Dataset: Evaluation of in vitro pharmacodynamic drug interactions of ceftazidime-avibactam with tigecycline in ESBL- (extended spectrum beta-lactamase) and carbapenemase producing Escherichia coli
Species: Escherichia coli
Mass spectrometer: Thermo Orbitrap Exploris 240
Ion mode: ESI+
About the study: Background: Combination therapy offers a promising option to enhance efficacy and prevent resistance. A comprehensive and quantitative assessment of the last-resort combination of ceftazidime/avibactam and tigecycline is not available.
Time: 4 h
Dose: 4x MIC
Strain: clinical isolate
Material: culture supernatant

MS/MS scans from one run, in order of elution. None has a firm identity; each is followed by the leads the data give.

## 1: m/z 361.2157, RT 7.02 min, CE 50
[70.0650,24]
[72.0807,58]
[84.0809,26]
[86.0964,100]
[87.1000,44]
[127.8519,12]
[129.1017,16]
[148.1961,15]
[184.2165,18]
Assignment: Ion formula probably C16H30N3O6+. The selected precursor is its M+1 isotope peak. (p = 0.89)

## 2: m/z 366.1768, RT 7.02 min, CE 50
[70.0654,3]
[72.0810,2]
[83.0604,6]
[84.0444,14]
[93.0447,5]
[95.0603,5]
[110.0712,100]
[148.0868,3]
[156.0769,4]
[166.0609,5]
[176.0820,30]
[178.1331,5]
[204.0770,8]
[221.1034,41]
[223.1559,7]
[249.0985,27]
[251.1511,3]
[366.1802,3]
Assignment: Tentatively CC(C)C(NC(=O)C(Cc1cnc[nH]1)NC(=O)C(N)CCC(=O)O)C(=O)O or a related isomer (C16H25N5O6, [M+H-H2O]+). Class: Polypeptides. (p = 0.50).
Ranked candidates: CC(C)C(NC(=O)C(Cc1cnc[nH]1)NC(=O)C1CCC(=O)N1)C(=O)O as [M+H]+ (in silico): 0.13; CC(C)C(NC(=O)C(Cc1cnc[nH]1)NC(=O)C(N)CCC(=O)O)C(=O)O as [M+H-H2O]+: 0.12; not listed: 0.75
Peak formulas, by exact mass: 83.0604 C4H7N2+; 84.0444 C4H6NO+; 93.0447 C5H5N2+; 95.0603 C5H7N2+; 110.0712 C5H8N3+; 156.0769 C6H10N3O2+; 166.0609 C7H8N3O2+; 176.0820 C9H10N3O+; 178.1331 C10H16N3+; 204.0770 C10H10N3O2+; 221.1034 C10H13N4O2+; 223.1559 C11H19N4O+; 249.0985 C11H13N4O3+; 366.1802 precursor

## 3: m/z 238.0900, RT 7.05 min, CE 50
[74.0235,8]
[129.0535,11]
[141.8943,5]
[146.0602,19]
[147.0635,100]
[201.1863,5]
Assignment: The ion is C11H13N2O4+. The selected precursor is its M+1 isotope peak.

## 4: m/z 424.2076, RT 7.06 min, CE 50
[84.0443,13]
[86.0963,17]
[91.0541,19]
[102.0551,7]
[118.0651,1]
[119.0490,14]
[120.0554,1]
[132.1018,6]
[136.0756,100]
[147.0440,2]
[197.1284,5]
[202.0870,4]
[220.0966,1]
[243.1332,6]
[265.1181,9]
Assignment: Tentatively Tyr-Ile-Glu, CCC(C)C(NC(=O)C(N)Cc1ccc(O)cc1)C(=O)NC(CCC(=O)O)C(=O)O or a related isomer (C20H29N3O7, [M+H]+). Class: Polypeptides. (p = 0.52).
Ranked candidates for C20H29N3O7 [M+H]+: Tyr-Leu-Glu, CC(C)CC(NC(=O)C(N)Cc1ccc(O)cc1)C(=O)NC(CCC(=O)O)C(=O)O: 0.30; Tyr-Ile-Glu, CCC(C)C(NC(=O)C(N)Cc1ccc(O)cc1)C(=O)NC(CCC(=O)O)C(=O)O: 0.05; Tyr-Glu-Leu, CC(C)CC(NC(=O)C(CCC(=O)O)NC(=O)C(N)Cc1ccc(O)cc1)C(=O)O: 0.03; not listed: 0.62
Peak formulas, by exact mass: 84.0443 C4H6NO+; 86.0963 C5H12N+; 91.0541 C7H7+; 102.0551 C4H8NO2+; 119.0490 C8H7O+; 132.1018 C6H14NO2+; 136.0756 C8H10NO+; 197.1284 C10H17N2O2+; 243.1332 C11H19N2O4+; 265.1181 C13H17N2O4+

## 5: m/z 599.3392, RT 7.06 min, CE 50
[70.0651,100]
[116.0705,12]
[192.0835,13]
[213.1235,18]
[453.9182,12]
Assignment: Small ions: 116.0705 C5H10NO2+, 70.0651 C4H8N+. Possible markers: 70.0651 (proline immonium).

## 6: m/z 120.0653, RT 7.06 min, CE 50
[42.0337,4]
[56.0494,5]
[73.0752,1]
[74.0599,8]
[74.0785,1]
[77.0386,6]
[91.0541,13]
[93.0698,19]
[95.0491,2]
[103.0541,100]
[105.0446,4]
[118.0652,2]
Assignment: The ion is C4H10NO3+. The spectrum may be mixed.

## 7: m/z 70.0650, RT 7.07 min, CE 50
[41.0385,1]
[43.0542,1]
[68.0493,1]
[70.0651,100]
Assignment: The ion is C4H8N+. (p = 0.99).
Peak formulas, by exact mass: 41.0385 C3H5+; 43.0542 C3H7+; 70.0651 precursor

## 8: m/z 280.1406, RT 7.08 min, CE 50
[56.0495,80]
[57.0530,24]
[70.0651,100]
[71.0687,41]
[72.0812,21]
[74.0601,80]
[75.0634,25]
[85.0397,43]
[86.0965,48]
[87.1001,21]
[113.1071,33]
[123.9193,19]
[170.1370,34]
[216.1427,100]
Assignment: C11H23N2O4S+; most likely C11H22N2O4S as [M+H]+. No structure assigned. Class: Carboxylic acids and derivatives. The selected precursor is its M+1 isotope peak. (p = 0.92)
